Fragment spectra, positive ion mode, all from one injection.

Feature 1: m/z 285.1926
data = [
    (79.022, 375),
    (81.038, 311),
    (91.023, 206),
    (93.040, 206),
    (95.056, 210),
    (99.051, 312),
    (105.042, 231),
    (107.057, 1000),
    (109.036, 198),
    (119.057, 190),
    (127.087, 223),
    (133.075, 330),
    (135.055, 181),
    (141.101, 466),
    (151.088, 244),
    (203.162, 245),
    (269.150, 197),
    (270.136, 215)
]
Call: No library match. No confident formula. Small ions: 133.075 C8H9N2+. Retention 3.7 min.

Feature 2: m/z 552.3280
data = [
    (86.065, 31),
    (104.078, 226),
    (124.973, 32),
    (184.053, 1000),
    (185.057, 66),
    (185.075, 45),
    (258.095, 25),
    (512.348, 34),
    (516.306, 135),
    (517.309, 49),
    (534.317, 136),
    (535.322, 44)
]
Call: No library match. No confident formula. Precursor loses H2O to 534.317, 2 H2O to 516.306. Retention 3.6 min.

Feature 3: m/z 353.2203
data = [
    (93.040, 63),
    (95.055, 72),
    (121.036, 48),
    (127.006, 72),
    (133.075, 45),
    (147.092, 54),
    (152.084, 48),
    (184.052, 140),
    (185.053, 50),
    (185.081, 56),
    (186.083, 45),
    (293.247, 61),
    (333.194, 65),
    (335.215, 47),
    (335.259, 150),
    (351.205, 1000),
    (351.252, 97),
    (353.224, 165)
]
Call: Tentative composition C20H30N2NaO2+. A better scan would help confirm this. Retention 3.9 min.

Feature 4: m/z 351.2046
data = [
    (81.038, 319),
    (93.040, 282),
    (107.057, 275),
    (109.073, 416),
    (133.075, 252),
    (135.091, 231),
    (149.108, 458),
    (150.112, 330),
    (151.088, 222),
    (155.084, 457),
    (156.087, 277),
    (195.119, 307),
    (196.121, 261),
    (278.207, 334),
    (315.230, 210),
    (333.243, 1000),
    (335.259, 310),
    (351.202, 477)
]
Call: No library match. No confident formula. Small ions: 150.112 C6H16NO3+, 135.091 C8H11N2+, 133.075 C8H9N2+. Retention 3.8 min.

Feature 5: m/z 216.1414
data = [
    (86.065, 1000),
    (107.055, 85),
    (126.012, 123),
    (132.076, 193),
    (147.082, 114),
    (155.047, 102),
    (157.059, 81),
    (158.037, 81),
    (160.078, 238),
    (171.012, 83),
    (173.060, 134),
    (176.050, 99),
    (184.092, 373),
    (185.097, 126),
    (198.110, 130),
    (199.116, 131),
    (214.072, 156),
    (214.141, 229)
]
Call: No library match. No confident formula. Precursor loses C4H8 to 160.078. Retention 3.5 min.

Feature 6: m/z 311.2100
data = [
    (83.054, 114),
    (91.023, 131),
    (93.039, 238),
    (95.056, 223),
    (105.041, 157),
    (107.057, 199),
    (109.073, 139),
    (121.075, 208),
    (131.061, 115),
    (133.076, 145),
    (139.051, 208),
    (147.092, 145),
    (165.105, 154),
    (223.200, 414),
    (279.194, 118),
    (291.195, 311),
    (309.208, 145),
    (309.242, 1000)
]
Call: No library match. No confident formula. Small ions: 133.076 C8H9N2+, 131.061 C8H7N2+. Retention 3.8 min.

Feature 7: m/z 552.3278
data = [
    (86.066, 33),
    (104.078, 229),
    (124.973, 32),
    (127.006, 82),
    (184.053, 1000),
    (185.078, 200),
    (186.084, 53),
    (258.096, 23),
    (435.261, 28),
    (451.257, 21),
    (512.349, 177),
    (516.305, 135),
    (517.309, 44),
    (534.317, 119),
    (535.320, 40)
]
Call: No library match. No confident formula. Precursor loses H2O to 534.317, 2 H2O to 516.305. Retention 3.7 min.

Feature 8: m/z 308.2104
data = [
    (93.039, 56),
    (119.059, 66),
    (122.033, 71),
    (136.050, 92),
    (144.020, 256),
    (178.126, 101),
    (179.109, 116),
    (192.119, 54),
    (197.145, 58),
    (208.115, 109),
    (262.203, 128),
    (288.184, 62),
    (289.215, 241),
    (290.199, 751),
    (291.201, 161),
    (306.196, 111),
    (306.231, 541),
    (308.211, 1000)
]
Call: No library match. No confident formula. Precursor loses H2O to 290.199, CH2O2 to 262.203. Retention 3.6 min.

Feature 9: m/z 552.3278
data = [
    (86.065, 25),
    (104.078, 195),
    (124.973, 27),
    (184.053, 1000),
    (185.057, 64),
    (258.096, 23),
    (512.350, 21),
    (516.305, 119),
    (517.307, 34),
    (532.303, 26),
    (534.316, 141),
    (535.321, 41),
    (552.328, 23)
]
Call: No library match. No confident formula. Precursor loses H2O to 534.316, 2 H2O to 516.305. Retention 3.6 min.

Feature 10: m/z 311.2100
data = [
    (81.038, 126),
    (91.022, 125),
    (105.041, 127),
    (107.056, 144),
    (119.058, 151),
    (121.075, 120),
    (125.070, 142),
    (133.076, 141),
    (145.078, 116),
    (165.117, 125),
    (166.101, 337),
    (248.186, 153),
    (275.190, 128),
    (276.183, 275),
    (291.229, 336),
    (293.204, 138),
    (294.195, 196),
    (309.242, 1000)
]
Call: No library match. No confident formula. Small ions: 133.076 C8H9N2+. Retention 3.7 min.

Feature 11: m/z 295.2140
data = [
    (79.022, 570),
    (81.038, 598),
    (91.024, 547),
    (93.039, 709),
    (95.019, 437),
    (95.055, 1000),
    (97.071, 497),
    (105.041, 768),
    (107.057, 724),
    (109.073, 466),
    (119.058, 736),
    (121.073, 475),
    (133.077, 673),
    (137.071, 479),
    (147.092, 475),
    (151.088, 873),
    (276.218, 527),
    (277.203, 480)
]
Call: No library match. No confident formula. Precursor loses H2O to 277.203. Small ions: 147.092 C9H11N2+, 137.071 C7H9N2O+. Retention 3.9 min.

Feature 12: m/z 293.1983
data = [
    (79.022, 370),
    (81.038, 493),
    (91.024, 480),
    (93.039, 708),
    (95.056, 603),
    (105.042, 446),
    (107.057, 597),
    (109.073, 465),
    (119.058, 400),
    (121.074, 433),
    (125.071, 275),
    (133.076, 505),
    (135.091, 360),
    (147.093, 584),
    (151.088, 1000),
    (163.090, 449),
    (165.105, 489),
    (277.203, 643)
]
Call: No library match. No confident formula. Small ions: 135.091 C8H11N2+, 133.076 C8H9N2+. Retention 3.8 min.

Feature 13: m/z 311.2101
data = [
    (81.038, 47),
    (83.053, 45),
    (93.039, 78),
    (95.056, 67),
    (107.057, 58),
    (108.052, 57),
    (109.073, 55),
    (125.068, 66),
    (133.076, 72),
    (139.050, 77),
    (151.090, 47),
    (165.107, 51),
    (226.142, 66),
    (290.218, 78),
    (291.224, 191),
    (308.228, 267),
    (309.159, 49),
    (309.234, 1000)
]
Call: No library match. No confident formula. Small ions: 133.076 C8H9N2+. Retention 3.8 min.

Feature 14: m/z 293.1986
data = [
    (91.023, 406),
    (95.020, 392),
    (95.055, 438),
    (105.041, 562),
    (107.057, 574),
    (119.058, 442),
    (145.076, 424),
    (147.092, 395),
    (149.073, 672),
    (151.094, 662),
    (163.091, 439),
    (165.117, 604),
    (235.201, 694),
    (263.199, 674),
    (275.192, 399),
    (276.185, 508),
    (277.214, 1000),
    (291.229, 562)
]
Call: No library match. No confident formula. Small ions: 147.092 C9H11N2+, 145.076 C9H9N2+. Retention 3.8 min.

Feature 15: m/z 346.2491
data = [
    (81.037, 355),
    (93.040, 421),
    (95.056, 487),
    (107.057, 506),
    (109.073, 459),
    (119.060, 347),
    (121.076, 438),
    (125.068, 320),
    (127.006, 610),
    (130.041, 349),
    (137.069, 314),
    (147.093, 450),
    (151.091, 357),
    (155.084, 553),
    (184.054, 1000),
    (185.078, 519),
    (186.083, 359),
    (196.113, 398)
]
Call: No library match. No confident formula. Small ions: 121.076 C7H9N2+, 119.060 C7H7N2+. Retention 3.4 min.

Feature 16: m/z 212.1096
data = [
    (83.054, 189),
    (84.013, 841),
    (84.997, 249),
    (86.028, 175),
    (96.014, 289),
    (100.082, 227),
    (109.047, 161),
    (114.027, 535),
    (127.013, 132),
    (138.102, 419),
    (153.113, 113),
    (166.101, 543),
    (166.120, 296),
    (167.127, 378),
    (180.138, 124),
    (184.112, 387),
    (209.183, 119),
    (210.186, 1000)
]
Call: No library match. No confident formula. Small ions: 153.113 C7H13N4+, 138.102 C7H12N3+. Retention 3.5 min.

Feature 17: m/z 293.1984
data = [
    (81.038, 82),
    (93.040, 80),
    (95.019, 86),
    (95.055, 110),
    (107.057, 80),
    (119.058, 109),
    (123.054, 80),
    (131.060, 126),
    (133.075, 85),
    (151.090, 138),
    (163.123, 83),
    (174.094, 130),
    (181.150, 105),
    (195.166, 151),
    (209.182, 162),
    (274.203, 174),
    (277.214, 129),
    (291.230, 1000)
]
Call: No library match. No confident formula. Small ions: 163.123 C10H15N2+, 131.060 C8H7N2+. Retention 3.7 min.

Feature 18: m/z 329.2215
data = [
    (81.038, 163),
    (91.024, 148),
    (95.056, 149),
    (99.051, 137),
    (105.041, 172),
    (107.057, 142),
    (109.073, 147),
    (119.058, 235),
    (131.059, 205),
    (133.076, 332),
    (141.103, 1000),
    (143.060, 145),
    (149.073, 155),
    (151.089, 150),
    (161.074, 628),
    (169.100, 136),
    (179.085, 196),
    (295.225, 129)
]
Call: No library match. No confident formula. Small ions: 169.100 C13H13+, 143.060 C9H7N2+, 141.103 C7H13N2O+, 133.076 C8H9N2+. Retention 3.6 min.

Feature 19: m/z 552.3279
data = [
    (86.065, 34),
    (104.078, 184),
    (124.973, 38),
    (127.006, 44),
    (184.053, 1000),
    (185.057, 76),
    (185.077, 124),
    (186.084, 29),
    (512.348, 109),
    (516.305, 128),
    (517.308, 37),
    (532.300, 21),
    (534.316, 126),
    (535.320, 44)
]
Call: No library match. No confident formula. Precursor loses H2O to 534.316, 2 H2O to 516.305. Retention 3.6 min.

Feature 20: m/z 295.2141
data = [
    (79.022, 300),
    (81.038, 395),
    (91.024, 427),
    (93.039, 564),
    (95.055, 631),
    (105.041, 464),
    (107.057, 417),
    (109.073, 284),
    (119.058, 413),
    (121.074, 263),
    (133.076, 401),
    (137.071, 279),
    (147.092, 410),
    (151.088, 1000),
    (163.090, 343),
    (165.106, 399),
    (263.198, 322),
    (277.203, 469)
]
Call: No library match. No confident formula. Precursor loses H2O to 277.203. Small ions: 133.076 C8H9N2+. Retention 3.8 min.

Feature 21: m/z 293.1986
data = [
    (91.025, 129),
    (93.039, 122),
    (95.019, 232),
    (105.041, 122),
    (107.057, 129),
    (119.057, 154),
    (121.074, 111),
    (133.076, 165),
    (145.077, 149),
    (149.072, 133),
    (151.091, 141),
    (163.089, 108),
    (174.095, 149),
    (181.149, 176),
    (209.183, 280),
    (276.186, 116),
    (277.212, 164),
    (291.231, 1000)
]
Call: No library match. No confident formula. Small ions: 133.076 C8H9N2+. Retention 3.7 min.

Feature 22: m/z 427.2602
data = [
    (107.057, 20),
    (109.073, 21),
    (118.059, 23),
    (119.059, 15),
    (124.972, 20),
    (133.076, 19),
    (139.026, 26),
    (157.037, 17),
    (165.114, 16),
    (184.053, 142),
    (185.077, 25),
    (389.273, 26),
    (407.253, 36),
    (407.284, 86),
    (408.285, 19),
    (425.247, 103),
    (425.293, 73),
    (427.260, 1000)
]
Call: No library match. No confident formula. Precursor loses HF to 407.253. Small ions: 133.076 C8H9N2+. Retention 3.7 min.

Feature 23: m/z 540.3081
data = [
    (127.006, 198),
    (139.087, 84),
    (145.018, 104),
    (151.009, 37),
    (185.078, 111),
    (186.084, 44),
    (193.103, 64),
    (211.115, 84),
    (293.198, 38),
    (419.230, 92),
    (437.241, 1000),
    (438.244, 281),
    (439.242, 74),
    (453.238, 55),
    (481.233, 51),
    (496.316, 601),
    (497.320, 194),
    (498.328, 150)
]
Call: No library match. No confident formula. Precursor loses CO2 to 496.316. Small ions: 139.087 C7H11N2O+. Retention 3.5 min.

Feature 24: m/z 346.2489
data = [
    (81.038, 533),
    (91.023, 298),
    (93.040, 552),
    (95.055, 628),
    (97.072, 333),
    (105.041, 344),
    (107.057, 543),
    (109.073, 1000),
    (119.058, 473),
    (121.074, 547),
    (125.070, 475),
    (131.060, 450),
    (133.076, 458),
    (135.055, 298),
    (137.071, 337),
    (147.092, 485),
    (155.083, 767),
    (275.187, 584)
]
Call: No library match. No confident formula. Small ions: 133.076 C8H9N2+, 131.060 C8H7N2+. Retention 3.9 min.

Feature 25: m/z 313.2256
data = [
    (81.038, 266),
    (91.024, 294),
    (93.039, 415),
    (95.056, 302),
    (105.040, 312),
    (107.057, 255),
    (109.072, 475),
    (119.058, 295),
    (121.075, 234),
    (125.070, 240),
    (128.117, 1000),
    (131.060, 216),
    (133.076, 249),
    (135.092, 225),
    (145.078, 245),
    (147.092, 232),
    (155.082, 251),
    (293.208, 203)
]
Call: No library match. No confident formula. Small ions: 135.092 C8H11N2+, 133.076 C8H9N2+, 131.060 C8H7N2+. Retention 3.9 min.

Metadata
Organism: Amanita protecta
Instrument: impact HD
Study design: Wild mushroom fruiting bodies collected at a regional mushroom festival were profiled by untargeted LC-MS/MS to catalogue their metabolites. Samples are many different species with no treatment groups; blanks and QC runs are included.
This injection: setting: wild collected, mushroom festival, rural; extract: methanol; material: mushroom fruiting body tissue
Dataset: Mount Pisgah Mushrooms 2019 Samples
Tags: Mushrooms, Mount Pisgah
MassIVE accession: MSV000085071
